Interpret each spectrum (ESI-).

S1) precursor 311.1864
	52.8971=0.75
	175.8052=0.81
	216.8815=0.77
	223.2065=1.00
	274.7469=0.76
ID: Best ion formula, uncertain: C17H27O5-. A better scan would help confirm this. The spectrum may be mixed. Retention 18.3 min. CE 30.

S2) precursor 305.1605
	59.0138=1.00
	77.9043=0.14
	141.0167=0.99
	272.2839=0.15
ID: Best ion formula, uncertain: C14H25O7-. A better scan would help confirm this. Some main peaks are unassigned, so the spectrum may be mixed. The spectrum may be mixed. Retention 18.3 min. CE 30.

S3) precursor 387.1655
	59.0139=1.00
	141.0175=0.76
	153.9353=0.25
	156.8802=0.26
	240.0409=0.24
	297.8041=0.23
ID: Best ion formula, uncertain: C18H27O9-. Some main peaks are unassigned, so the spectrum may be mixed. The spectrum may be mixed. Retention 18.3 min. CE 30.

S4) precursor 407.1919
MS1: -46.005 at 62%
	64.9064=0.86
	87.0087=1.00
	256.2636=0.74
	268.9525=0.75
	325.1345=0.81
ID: Best ion formula, uncertain: C18H31O10-. Some main peaks are unassigned, so the spectrum may be mixed. Retention 18.3 min. CE 30.

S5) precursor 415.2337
	59.0139=1.00 C2H3O2-
	143.0713=0.59 C7H11O3-
	264.8241=0.21
	274.9536=0.26
	310.8012=0.23
ID: The ion is C21H35O8-. A better scan would help confirm this. Estimated probability 0.96. The spectrum may be mixed. Retention 18.3 min. CE 30.

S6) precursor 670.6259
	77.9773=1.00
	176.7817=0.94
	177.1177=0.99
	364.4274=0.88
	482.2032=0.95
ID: Best ion formula, uncertain: C41H82NO5-. The selected precursor is its M+2 isotope peak. Retention 18.3 min. CE 30.

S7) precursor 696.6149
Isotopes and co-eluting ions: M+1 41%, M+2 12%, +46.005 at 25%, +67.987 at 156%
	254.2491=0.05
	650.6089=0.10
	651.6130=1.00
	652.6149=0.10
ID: Likely inorganic or metal-containing ion. Estimated probability 0.65. Retention 18.3 min. CE 30.

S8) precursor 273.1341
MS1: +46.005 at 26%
	59.0139=0.88 C2H3O2-
	87.0087=0.80 C3H3O3-
	172.0642=0.46
	208.8152=0.47
	213.0776=0.84 C10H13O5- (loss of C3H8O)
	273.1327=1.00 precursor
ID: Best ion formula, uncertain: C13H21O6-. Estimated probability 0.87. Retention 18.3 min. CE 30.

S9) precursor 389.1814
	59.0138=1.00 C2H3O2-
ID: Best ion formula, uncertain: C18H29O9-. Estimated probability 0.90. The spectrum may be mixed. Retention 18.3 min. CE 30.

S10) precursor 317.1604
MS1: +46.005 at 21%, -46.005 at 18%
	59.0139=1.00 C2H3O2-
	84.9792=0.17
	87.0089=0.24 C3H3O3-
	99.0449=0.27 C5H7O2-
	112.1245=0.18
	235.9728=0.21
	273.1816=0.20
	317.1604=0.30 precursor
ID: Best ion formula, uncertain: C15H25O7-. Estimated probability 0.84. Retention 18.3 min. CE 30.

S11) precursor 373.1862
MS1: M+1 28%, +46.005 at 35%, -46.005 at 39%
	59.0139=1.00 C2H3O2-
	82.9512=0.19
	153.8934=0.20
	190.9079=0.22
	283.7147=0.21
	373.1855=0.29 precursor
ID: The ion is C18H29O8-. A better scan would help confirm this. Estimated probability 0.96. Retention 18.3 min. CE 30.

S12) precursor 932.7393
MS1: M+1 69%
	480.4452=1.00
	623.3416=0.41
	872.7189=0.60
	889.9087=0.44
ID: Best ion formula, uncertain: C52H102NO12-. Retention 18.3 min. CE 30.

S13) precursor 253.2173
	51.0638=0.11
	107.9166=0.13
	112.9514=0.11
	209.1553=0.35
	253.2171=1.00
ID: Best ion formula, uncertain: C16H29O2-. May be an in-source fragment. Retention 18.3 min. CE 30.

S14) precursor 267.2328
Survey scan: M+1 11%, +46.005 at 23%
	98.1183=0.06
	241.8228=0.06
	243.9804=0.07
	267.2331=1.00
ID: The ion is C17H31O2-. May be an in-source fragment. Retention 18.3 min. CE 30.

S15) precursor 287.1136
	59.0138=1.00 C2H3O2-
	106.8531=0.04
	185.9636=0.06
	203.9733=0.11
	227.9736=0.17
	287.1154=0.07 precursor
ID: Best ion formula, uncertain: C13H19O7-. Estimated probability 0.56. The spectrum may be mixed. Retention 18.3 min. CE 30.

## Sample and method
Sample origin: Caenorhabditis elegans
Mass spectrometer: Thermo Orbitrap ID-X Tribrid
Preparation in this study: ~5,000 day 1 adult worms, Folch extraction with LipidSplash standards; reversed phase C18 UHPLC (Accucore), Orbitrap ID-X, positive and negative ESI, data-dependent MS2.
Time: day 1 adult
Method: negative mode lipidomics, C18
Material: whole worms (day 1 adults)
Genotype: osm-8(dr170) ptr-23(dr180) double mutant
Medium: NGM plates with OP50, 51 mM NaCl
Data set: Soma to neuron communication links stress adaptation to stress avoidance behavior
